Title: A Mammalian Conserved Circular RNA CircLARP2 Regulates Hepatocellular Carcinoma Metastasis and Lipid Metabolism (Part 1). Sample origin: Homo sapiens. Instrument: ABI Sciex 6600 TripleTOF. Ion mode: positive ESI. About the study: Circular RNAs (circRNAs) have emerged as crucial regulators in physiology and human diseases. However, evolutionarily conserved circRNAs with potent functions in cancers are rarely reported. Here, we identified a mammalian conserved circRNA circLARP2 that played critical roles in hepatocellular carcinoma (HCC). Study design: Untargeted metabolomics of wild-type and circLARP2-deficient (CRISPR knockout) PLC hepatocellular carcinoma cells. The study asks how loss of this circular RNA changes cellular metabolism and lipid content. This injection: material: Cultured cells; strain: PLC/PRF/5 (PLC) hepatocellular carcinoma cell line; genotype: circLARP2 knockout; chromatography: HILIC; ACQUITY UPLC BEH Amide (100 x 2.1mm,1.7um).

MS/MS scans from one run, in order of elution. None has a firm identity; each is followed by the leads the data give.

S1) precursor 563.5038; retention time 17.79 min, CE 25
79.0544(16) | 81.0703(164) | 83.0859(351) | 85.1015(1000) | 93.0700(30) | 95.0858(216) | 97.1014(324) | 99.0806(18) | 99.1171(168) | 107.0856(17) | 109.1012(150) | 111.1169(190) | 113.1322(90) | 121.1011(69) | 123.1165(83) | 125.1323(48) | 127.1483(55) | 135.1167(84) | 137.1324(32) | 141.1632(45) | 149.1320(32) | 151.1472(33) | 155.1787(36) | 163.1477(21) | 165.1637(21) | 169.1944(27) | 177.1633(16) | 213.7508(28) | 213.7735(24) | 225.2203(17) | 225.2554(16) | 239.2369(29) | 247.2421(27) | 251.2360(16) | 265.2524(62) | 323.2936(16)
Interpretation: C36H67O4+; most likely C36H68O5 as [M+H-H2O]+. No structure assigned. The spectrum may be mixed.
Peak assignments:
265.2524 C18H33O+
141.1632 C10H21+
135.1167 C10H15+
127.1483 C9H19+
125.1323 C9H17+
123.1165 C9H15+
121.1011 C9H13+
113.1322 C8H17+
111.1169 C8H15+
109.1012 C8H13+
99.1171 C7H15+
97.1014 C7H13+
95.0858 C7H11+
85.1015 C6H13+
83.0859 C6H11+
81.0703 C6H9+

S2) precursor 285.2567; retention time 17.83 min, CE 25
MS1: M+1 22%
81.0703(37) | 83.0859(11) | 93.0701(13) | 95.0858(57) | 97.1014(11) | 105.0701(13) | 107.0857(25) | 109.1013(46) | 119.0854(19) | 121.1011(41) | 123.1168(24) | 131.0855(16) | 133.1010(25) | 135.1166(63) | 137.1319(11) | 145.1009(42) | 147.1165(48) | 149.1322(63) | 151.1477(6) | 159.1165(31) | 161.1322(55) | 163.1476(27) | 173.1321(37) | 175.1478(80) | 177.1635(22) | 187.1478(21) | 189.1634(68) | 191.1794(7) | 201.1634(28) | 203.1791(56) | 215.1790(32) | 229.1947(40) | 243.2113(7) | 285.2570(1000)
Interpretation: Tentatively pregnanediol, CC(O)C1CCC2C3CCC4CC(O)CCC4(C)C3CCC12C (C21H36O2, [M+H-2H2O]+).
Peak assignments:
285.2570 C21H33+ (precursor)
243.2113 C18H27+ loss of C3H6
229.1947 C17H25+ loss of C4H8
215.1790 C16H23+ loss of C5H10
203.1791 C15H23+ loss of C6H10
201.1634 C15H21+ loss of C6H12
191.1794 C14H23+ loss of C7H10
189.1634 C14H21+ loss of C7H12
187.1478 C14H19+ loss of C7H14
177.1635 C13H21+
175.1478 C13H19+
173.1321 C13H17+
163.1476 C12H19+
161.1322 C12H17+
159.1165 C12H15+
151.1477 C11H19+
149.1322 C11H17+
147.1165 C11H15+
145.1009 C11H13+
137.1319 C10H17+
135.1166 C10H15+
133.1010 C10H13+
131.0855 C10H11+
123.1168 C9H15+
121.1011 C9H13+
119.0854 C9H11+
109.1013 C8H13+
107.0857 C8H11+
105.0701 C8H9+
97.1014 C7H13+
95.0858 C7H11+
93.0701 C7H9+
83.0859 C6H11+
81.0703 C6H9+
Ranked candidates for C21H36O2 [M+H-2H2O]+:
0.52 pregnanediol, CC(O)C1CCC2C3CCC4CC(O)CCC4(C)C3CCC12C
0.48 something else

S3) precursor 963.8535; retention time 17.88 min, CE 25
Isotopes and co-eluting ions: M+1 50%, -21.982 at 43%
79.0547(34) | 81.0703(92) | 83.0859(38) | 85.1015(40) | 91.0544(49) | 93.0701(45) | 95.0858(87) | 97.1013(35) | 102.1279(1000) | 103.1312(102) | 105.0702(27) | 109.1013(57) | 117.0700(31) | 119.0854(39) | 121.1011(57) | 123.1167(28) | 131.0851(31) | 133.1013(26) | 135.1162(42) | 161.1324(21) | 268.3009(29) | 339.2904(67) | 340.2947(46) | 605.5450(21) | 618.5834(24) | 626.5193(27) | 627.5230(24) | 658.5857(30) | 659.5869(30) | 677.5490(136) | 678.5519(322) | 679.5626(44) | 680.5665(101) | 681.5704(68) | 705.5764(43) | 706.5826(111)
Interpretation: Fragments with one fitting formula: 121.1011 C9H13+, 109.1013 C8H13+, 102.1279 C6H16N+, 95.0858 C7H11+, 81.0703 C6H9+.

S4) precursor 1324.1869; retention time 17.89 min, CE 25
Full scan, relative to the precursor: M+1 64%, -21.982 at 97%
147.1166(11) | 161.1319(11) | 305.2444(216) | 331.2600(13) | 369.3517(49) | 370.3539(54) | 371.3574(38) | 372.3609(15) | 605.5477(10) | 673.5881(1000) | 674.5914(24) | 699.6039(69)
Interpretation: Best ion formula, uncertain: C90H156NaO4+. This ion alone may not settle the call. Some main peaks are unassigned, so the spectrum may be mixed.

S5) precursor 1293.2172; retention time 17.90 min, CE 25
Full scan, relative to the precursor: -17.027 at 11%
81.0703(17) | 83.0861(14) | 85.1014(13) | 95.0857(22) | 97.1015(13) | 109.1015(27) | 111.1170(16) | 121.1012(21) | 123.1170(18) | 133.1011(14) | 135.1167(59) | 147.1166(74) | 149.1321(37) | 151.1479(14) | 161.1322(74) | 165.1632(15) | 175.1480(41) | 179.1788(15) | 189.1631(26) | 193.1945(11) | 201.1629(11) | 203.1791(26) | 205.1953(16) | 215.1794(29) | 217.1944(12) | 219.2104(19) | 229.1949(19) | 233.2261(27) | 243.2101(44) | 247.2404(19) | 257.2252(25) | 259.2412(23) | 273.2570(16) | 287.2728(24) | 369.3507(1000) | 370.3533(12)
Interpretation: Fragments with one fitting formula: 161.1322 C12H17+, 147.1166 C11H15+, 135.1167 C10H15+.

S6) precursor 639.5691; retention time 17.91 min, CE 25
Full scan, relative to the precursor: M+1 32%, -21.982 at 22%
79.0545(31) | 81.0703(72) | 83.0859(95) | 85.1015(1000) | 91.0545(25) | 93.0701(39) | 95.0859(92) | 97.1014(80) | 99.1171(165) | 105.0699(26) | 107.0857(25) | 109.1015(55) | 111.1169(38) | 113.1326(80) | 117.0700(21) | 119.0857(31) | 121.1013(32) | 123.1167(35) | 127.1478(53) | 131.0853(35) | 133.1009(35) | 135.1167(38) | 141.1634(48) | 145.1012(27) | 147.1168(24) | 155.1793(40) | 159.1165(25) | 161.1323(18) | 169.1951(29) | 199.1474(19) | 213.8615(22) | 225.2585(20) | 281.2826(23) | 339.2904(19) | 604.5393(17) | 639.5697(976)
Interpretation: Ranked ion formulas (unconfirmed): C43H75O3+ 0.89. The first would be C43H74O3 as [M+H]+. Under C43H75O3+: fragment formulas: 155.1793 C11H23+, 141.1634 C10H21+, 127.1478 C9H19+, 113.1326 C8H17+, 109.1015 C8H13+, 99.1171 C7H15+, 97.1014 C7H13+, 95.0859 C7H11+, 85.1015 C6H13+, 83.0859 C6H11+, 81.0703 C6H9+.

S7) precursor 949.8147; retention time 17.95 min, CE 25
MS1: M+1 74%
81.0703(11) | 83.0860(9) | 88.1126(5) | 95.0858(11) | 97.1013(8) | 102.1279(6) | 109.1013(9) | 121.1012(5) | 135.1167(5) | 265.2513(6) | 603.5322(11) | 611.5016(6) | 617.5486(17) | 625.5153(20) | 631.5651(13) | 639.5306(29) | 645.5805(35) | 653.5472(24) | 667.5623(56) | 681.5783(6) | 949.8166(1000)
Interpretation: Best ion formula, uncertain: C60H110NaO6+. Class: Glycerolipids.
Peak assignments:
949.8166 C60H110NaO6+ (precursor)
681.5783 C43H78NaO4+
667.5623 C42H76NaO4+
653.5472 C41H74NaO4+
625.5153 C39H70NaO4+
617.5486 C38H74NaO4+
611.5016 C38H68NaO4+
603.5322 C37H72NaO4+
265.2513 C16H34NaO+
135.1167 C10H15+
121.1012 C9H13+
109.1013 C8H13+
97.1013 C7H13+
95.0858 C7H11+
83.0860 C6H11+
81.0703 C6H9+

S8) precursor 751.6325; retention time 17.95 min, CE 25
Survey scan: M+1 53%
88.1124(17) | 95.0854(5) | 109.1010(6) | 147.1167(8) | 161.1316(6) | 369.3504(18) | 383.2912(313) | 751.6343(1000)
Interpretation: Best ion formula, uncertain: C51H84NaO2+.
Peak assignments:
751.6343 C51H84NaO2+ (precursor)
383.2912 C24H40NaO2+

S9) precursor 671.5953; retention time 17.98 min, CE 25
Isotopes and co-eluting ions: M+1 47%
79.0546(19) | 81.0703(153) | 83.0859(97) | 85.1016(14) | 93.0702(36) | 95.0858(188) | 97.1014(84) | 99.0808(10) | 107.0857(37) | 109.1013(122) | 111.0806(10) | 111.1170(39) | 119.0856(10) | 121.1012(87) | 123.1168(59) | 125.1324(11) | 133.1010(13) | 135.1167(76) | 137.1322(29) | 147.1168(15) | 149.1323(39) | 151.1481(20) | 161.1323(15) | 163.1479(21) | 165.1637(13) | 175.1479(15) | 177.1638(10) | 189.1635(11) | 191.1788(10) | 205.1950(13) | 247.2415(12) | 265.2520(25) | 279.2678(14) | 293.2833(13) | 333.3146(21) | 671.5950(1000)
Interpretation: Best ion formula, uncertain: C44H79O4+.
Peak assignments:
671.5950 C44H79O4+ (precursor)
333.3146 C23H41O+
293.2833 C20H37O+
279.2678 C19H35O+
265.2520 C18H33O+
247.2415 C18H31+
205.1950 C15H25+
191.1788 C14H23+
189.1635 C14H21+
177.1638 C13H21+
175.1479 C13H19+
165.1637 C12H21+
163.1479 C12H19+
161.1323 C12H17+
151.1481 C11H19+
149.1323 C11H17+
147.1168 C11H15+
137.1322 C10H17+
135.1167 C10H15+
133.1010 C10H13+
125.1324 C9H17+
123.1168 C9H15+
121.1012 C9H13+
119.0856 C9H11+
111.1170 C8H15+
111.0806 C7H11O+
109.1013 C8H13+
107.0857 C8H11+
99.0808 C6H11O+
97.1014 C7H13+
95.0858 C7H11+
93.0702 C7H9+
85.1016 C6H13+
83.0859 C6H11+
81.0703 C6H9+
79.0546 C6H7+

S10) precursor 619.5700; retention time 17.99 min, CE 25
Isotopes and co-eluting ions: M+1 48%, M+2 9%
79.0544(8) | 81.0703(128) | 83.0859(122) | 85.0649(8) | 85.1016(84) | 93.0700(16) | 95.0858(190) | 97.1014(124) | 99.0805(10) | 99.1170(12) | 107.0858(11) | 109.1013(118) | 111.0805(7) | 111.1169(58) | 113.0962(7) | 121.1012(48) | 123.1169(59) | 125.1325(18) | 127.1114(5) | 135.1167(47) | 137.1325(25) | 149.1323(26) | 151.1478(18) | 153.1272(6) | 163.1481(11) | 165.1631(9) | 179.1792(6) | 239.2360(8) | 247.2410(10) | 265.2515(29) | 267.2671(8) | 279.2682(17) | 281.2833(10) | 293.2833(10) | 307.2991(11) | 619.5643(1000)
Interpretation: Fragments with one fitting formula: 163.1481 C12H19+, 151.1478 C11H19+, 149.1323 C11H17+, 137.1325 C10H17+, 135.1167 C10H15+, 125.1325 C9H17+, 123.1169 C9H15+, 121.1012 C9H13+, 111.1169 C8H15+, 109.1013 C8H13+, 107.0858 C8H11+, 99.1170 C7H15+, 99.0805 C6H11O+, 97.1014 C7H13+, 95.0858 C7H11+, 93.0700 C7H9+, 85.1016 C6H13+, 83.0859 C6H11+, 81.0703 C6H9+.

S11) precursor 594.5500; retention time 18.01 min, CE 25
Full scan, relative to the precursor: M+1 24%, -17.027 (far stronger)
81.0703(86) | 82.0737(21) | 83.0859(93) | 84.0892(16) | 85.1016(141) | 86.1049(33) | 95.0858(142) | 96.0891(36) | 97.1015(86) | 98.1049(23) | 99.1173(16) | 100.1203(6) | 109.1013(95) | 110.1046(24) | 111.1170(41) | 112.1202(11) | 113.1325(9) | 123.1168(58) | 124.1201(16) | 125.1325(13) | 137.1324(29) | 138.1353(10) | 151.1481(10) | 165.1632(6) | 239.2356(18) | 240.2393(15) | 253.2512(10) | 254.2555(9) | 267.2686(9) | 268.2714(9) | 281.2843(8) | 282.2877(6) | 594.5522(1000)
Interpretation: Best ion formula, uncertain: C38H73O4+.

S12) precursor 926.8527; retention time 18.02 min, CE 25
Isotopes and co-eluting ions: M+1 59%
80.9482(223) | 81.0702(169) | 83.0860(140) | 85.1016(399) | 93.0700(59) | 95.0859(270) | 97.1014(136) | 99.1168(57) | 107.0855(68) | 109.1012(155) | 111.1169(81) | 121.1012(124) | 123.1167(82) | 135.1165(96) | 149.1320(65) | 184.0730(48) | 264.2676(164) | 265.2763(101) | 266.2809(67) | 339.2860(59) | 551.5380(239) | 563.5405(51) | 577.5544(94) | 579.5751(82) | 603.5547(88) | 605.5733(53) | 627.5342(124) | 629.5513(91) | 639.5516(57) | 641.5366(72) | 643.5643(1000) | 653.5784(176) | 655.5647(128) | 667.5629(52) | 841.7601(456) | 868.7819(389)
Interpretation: Best ion formula, uncertain: C60H112NO5+.

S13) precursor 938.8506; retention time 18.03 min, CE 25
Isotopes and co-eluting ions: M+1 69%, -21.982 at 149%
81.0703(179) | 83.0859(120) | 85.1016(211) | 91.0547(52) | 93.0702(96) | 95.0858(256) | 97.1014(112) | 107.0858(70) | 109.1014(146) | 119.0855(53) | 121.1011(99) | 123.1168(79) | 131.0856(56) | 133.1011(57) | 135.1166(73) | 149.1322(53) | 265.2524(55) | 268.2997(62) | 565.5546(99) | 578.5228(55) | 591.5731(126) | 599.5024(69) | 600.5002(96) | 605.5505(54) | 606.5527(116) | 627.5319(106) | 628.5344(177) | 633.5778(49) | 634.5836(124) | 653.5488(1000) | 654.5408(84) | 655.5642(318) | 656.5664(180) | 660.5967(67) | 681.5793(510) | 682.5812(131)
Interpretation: C61H112NO5+; most likely C61H108O5 as [M+NH4]+. No structure assigned. Class: Glycerolipids.
Peak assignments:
653.5488 C43H73O4+
605.5505 C39H73O4+
600.5002 C38H66NO4+
599.5024 C39H67O4+
591.5731 C39H75O3+
565.5546 C37H73O3+
268.2997 C18H38N+
265.2524 C18H33O+
149.1322 C11H17+
135.1166 C10H15+
133.1011 C10H13+
131.0856 C10H11+
123.1168 C9H15+
121.1011 C9H13+
119.0855 C9H11+
109.1014 C8H13+
107.0858 C8H11+
97.1014 C7H13+
95.0858 C7H11+
93.0702 C7H9+
91.0547 C7H7+
85.1016 C6H13+
83.0859 C6H11+
81.0703 C6H9+

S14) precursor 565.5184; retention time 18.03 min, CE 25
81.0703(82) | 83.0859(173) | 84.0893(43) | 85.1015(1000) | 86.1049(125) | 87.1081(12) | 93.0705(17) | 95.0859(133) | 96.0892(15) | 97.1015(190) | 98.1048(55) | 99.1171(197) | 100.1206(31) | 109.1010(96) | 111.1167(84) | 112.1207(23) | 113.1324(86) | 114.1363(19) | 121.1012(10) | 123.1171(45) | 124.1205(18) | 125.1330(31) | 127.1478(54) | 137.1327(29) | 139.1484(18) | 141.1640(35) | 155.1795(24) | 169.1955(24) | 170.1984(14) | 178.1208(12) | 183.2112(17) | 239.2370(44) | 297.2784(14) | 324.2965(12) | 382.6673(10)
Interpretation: Ranked ion formulas (unconfirmed): C36H69O4+ 0.89. Under C36H69O4+: peaks explained: 239.2370 C16H31O+, 127.1478 C9H19+, 123.1171 C9H15+, 113.1324 C8H17+, 111.1167 C8H15+, 109.1010 C8H13+, 99.1171 C7H15+, 97.1015 C7H13+, 95.0859 C7H11+, 85.1015 C6H13+, 83.0859 C6H11+, 81.0703 C6H9+. The spectrum may be mixed.

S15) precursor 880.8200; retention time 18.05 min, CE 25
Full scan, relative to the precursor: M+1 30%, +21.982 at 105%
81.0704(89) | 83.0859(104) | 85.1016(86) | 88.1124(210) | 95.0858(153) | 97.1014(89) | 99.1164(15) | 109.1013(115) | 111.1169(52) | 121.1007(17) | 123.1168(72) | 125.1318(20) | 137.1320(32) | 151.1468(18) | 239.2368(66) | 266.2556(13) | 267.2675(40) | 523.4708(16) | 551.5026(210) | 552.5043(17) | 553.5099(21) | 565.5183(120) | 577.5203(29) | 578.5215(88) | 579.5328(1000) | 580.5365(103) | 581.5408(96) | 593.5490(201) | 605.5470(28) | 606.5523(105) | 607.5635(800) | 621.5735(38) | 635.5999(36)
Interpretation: Fragments with one fitting formula: 123.1168 C9H15+, 111.1169 C8H15+, 109.1013 C8H13+, 97.1014 C7H13+, 95.0858 C7H11+, 88.1124 C5H14N+, 85.1016 C6H13+, 83.0859 C6H11+, 81.0704 C6H9+.

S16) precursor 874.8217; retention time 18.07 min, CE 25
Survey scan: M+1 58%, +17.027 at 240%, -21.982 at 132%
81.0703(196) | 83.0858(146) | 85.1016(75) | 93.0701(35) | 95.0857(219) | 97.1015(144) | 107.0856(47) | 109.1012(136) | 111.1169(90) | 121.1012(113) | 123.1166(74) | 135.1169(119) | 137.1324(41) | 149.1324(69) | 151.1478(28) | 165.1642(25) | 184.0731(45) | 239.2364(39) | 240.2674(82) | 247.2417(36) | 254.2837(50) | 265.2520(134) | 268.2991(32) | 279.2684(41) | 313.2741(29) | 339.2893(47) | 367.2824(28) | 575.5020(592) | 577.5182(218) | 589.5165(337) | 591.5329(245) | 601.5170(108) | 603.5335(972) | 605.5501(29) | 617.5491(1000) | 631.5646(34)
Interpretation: Best ion formula, uncertain: C56H108NO5+.
Peak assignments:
617.5491 C40H73O4+
603.5335 C39H71O4+
577.5182 C37H69O4+
575.5020 C37H67O4+
339.2893 C21H39O3+
279.2684 C19H35O+
265.2520 C18H33O+
254.2837 C17H36N+
149.1324 C11H17+
137.1324 C10H17+
135.1169 C10H15+
123.1166 C9H15+
121.1012 C9H13+
111.1169 C8H15+
109.1012 C8H13+
107.0856 C8H11+
97.1015 C7H13+
95.0857 C7H11+
85.1016 C6H13+
83.0858 C6H11+
81.0703 C6H9+
